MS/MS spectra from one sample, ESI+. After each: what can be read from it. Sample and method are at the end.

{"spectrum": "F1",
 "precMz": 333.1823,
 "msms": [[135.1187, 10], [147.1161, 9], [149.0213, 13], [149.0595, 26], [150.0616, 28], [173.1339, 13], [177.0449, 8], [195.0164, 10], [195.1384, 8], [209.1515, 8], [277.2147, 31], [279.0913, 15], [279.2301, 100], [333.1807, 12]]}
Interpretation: Fragments with one fitting formula: 147.1161 C11H15+. It comes off at 0.7 min.

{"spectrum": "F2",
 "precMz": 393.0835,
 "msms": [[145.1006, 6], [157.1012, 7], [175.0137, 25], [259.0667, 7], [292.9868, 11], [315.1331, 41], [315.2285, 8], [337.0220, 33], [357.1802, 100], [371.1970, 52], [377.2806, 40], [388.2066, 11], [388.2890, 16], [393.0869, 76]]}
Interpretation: Losses from the precursor: C4H8 to 337.0220. Fragments with one fitting formula: 157.1012 C12H13+, 145.1006 C11H13+. It comes off at 1.0 min.

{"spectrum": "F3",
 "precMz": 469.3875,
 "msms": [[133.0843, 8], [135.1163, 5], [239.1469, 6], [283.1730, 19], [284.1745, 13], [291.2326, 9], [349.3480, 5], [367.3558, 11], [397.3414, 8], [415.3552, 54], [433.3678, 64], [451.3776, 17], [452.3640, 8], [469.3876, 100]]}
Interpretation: Tentative composition C28H53O5+. Estimated probability 0.59. It comes off at 1.6 min.
Peaks: 135.1163 C10H15+ | 349.3480 C24H45O+ | 367.3558 C24H47O2+ | 415.3552 C28H47O2+ (3 H2O lost) | 433.3678 C28H49O3+ (2 H2O lost) | 451.3776 C28H51O4+ (H2O lost) | 469.3876 precursor

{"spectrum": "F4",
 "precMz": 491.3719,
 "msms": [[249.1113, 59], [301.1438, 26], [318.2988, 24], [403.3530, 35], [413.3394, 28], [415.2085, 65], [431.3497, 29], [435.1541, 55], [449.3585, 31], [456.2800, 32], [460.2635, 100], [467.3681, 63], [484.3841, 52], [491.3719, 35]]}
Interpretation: Losses from the precursor: C2H4O2 to 431.3497. It comes off at 1.2 min.

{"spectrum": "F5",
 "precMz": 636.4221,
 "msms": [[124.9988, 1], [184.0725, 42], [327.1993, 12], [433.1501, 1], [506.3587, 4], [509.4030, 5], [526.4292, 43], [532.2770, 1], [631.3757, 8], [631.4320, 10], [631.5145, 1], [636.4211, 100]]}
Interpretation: Tentative composition C32H63NO9P+. It comes off at 2.1 min.

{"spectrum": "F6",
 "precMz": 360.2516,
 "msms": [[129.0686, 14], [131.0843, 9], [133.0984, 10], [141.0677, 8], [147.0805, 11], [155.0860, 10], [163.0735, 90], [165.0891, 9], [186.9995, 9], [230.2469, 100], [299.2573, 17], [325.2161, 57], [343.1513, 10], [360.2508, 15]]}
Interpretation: Tentative composition C22H34NO3+. It comes off at 1.1 min.

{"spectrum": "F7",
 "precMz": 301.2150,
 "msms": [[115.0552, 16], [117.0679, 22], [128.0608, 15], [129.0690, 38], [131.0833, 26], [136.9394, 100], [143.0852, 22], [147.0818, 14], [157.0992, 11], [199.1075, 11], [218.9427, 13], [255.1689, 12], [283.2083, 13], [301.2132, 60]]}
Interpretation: Fragments with one fitting formula: 143.0852 C11H11+, 129.0690 C10H9+. It comes off at 0.5 min.

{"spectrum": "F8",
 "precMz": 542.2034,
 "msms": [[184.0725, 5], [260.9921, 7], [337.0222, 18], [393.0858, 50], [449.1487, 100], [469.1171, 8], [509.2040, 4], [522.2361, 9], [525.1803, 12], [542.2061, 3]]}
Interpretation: Formula candidates: C25H36NO10S+, score 0.13. It comes off at 1.0 min.

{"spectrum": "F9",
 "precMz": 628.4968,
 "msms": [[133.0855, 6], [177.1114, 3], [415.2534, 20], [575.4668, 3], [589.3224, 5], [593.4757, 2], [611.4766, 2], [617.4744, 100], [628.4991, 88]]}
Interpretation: Tentative composition C32H70NO10+. A better scan would help confirm this. It comes off at 2.2 min.

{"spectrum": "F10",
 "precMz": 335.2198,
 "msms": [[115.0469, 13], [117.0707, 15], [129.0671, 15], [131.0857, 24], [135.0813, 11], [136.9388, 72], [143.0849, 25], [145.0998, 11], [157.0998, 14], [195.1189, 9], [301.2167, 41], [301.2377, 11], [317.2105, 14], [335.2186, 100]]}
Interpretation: Composition C20H31O4+; not identified further. It comes off at 0.5 min.

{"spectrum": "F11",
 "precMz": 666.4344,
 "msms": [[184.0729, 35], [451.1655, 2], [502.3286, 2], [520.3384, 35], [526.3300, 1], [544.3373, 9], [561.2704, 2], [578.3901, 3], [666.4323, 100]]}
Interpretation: Formula candidates: C33H65NO10P+, score 0.22. It comes off at 1.4 min.

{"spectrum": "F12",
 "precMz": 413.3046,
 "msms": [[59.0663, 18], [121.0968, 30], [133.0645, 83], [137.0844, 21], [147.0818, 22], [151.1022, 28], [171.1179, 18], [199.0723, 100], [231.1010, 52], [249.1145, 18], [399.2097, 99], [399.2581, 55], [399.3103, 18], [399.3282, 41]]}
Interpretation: Fragments with one fitting formula: 121.0968 C4H13N2O2+. It comes off at 1.3 min.

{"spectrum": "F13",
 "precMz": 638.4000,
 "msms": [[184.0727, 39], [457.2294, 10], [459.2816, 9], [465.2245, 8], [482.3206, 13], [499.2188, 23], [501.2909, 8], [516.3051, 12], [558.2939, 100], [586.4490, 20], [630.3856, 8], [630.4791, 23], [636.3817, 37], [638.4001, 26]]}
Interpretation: Formula candidates: C31H61NO10P+, score 0.09. It comes off at 1.3 min.

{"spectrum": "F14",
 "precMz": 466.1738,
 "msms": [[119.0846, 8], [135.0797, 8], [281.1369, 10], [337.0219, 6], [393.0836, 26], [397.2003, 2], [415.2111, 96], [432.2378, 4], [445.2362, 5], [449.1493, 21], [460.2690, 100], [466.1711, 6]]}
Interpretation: Losses from the precursor: NH3 to 449.1493. Fragments with one fitting formula: 119.0846 C9H11+. It comes off at 0.5 min.

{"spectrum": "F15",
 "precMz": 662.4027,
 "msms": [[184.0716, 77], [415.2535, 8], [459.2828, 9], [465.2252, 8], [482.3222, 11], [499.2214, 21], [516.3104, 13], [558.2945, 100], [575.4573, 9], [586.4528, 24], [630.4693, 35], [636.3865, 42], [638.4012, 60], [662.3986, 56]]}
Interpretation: Tentative composition C33H61NO10P+. Estimated probability 0.52. It comes off at 1.3 min.
Peaks: 184.0716 C9H12O4+• | 465.2252 C21H38O9P+ | 482.3222 C23H49NO7P+ | 516.3104 C26H47NO7P+ | 558.2945 C28H47O9P+• | 636.3865 C31H59NO10P+ (C2H2 lost) | 662.3986 precursor

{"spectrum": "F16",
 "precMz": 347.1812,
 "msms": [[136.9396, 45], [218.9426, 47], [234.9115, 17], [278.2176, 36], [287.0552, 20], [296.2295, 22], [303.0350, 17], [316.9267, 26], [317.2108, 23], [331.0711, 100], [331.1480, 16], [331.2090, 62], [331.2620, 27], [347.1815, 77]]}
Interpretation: Not annotated. It comes off at 0.5 min.

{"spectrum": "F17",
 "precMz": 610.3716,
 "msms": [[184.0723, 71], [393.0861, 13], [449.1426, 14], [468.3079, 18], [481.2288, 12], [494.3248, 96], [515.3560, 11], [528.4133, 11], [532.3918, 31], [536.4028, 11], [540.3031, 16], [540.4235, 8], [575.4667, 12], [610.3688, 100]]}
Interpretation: Tentative composition C29H57NO10P+. Estimated probability 0.57. It comes off at 1.2 min.
Peaks: 184.0723 C5H15NO4P+ | 468.3079 C22H47NO7P+ | 494.3248 C24H49NO7P+ | 610.3688 precursor

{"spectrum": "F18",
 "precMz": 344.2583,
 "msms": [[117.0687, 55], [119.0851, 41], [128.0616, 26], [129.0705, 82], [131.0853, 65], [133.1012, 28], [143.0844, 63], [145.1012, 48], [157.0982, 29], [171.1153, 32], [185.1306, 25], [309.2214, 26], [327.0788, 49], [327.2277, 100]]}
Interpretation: Composition C22H34NO2+; not identified further. Estimated probability 0.98. It comes off at 2.1 min.
Peaks: 117.0687 C9H9+ | 119.0851 C9H11+ | 128.0616 C10H8+• | 129.0705 C10H9+ | 131.0853 C10H11+ | 133.1012 C10H13+ | 143.0844 C11H11+ | 145.1012 C11H13+ | 171.1153 C13H15+ | 309.2214 C22H29O+ (H2O + NH3 lost)

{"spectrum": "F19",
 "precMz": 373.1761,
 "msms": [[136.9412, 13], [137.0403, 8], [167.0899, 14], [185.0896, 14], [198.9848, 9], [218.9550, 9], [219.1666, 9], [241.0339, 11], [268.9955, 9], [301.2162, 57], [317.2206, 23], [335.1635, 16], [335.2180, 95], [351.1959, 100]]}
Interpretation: Unassigned. It comes off at 0.5 min.

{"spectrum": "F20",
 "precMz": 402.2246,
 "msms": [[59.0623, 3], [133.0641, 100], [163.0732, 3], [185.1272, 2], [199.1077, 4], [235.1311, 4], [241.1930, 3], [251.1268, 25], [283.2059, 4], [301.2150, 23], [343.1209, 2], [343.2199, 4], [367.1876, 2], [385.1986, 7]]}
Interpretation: Tentative composition C23H32NO5+. Estimated probability 0.67. It comes off at 1.0 min.
Peaks: 133.0641 C9H9O+ | 251.1268 C14H19O4+ | 301.2150 C20H29O2+ | 385.1986 C23H29O5+ (NH3 lost)

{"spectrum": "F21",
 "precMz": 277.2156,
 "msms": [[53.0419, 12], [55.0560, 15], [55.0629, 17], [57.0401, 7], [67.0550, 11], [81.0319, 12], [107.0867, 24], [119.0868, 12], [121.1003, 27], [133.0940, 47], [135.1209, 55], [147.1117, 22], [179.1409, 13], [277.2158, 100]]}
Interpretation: Tentative composition C18H29O2+. This spectrum alone may not be enough to confirm it. Much of the strong signal is not assigned to this ion. It comes off at 0.7 min.

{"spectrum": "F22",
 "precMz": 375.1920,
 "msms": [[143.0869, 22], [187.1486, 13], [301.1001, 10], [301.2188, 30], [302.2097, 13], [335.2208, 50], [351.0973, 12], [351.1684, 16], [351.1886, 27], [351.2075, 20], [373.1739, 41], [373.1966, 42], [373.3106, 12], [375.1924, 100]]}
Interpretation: Tentative composition C20H32KO4+. It comes off at 0.5 min.

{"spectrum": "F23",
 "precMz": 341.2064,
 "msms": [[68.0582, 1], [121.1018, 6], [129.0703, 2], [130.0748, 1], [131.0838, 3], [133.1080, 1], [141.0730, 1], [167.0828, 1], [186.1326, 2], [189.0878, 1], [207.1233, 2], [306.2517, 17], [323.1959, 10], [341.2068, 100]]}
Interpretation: Losses from the precursor: H2O to 323.1959. Fragments with one fitting formula: 129.0703 C10H9+, 121.1018 C9H13+. It comes off at 0.9 min.

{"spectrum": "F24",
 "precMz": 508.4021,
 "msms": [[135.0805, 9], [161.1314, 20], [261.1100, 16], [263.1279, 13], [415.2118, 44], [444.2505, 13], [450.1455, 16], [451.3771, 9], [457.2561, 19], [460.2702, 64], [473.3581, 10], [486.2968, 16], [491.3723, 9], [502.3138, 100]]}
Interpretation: Fragments with one fitting formula: 161.1314 C12H17+, 135.0805 C9H11O+. It comes off at 1.0 min.

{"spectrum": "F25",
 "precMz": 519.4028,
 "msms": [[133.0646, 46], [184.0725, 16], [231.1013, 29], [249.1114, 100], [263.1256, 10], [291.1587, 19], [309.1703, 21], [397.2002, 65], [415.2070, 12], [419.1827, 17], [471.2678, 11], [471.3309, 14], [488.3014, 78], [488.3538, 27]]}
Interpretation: Tentative composition C32H55O5+. Estimated probability 0.57. It comes off at 1.2 min.
Peaks: 133.0646 C9H9O+ | 184.0725 C9H12O4+• | 231.1013 C14H15O3+ | 249.1114 C14H17O4+ | 263.1256 C15H19O4+ | 291.1587 C17H23O4+ | 309.1703 C17H25O5+

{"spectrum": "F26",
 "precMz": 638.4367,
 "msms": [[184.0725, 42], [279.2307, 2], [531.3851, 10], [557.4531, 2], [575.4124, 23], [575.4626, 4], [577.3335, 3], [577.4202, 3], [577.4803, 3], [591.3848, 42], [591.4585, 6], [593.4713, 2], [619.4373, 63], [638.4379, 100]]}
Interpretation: Tentative composition C32H65NO9P+. It comes off at 2.0 min.

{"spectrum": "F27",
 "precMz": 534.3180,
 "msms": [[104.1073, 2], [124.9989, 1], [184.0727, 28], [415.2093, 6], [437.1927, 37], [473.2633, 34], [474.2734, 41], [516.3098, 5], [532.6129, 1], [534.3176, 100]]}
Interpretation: Tentative composition C26H49NO8P+. Estimated probability 0.70. It comes off at 0.6 min.
Peaks: 104.1073 C5H14NO+ | 184.0727 C5H15NO4P+ | 415.2093 C20H34NO6P+• | 473.2633 C24H42O7P+ (C2H7NO lost) | 474.2734 C24H43O7P+• | 516.3098 C26H47NO7P+ (H2O lost) | 534.3176 precursor

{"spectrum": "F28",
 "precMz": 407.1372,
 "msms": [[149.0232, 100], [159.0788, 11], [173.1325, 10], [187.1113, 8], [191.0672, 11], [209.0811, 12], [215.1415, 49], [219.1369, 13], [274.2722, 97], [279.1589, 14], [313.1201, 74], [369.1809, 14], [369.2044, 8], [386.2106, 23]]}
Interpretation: Fragments with one fitting formula: 173.1325 C13H17+. It comes off at 1.1 min.

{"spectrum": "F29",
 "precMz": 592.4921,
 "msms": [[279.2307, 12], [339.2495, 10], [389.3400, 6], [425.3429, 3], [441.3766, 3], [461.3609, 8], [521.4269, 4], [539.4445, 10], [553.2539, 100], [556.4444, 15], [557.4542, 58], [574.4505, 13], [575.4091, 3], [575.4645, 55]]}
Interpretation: Tentative composition C36H66NO5+. Estimated probability 0.83. It comes off at 2.2 min.
Peaks: 279.2307 C18H31O2+ | 389.3400 C26H45O2+ | 461.3609 C29H49O4+ | 539.4445 C36H59O3+ (2 H2O + NH3 lost) | 556.4444 C36H60O4+• | 557.4542 C36H61O4+ (H2O + NH3 lost) | 575.4645 C36H63O5+ (NH3 lost)

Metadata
Organism or sample type: Homo sapiens
Material: plasma
Dataset: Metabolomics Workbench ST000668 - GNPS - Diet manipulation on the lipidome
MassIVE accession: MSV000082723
